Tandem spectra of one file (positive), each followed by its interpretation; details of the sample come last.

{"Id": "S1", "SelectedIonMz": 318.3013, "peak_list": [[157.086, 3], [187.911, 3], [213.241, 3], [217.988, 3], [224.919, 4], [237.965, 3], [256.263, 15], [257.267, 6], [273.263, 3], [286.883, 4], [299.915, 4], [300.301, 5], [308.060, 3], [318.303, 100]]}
Ion formula probably C18H40NO3+. Elutes at 4.7 min.

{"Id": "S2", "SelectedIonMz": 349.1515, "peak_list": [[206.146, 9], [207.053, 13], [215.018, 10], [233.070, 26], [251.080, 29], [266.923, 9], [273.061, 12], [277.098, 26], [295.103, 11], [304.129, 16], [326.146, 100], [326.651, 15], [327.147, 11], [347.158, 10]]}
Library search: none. No formula scored well. Neutral losses: CH3NO to 304.129. Elutes at 3.0 min.

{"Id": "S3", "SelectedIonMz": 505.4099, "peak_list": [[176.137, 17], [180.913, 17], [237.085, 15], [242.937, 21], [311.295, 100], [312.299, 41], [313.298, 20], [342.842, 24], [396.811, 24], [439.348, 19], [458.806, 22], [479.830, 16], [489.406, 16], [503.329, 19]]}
Ion formula probably C28H57O7+. This ion alone may not settle the call. Some main peaks are unassigned, so the spectrum may be mixed. Elutes at 8.2 min.

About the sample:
Organism: Homo sapiens
Acquired on: maXis
Material: facial skin swab
Method: C18 reverse phase, ESI positive, maXis
Extract: ethanol-water 1:1
Clinical group: healthy
Dataset: Shiseido skin samples
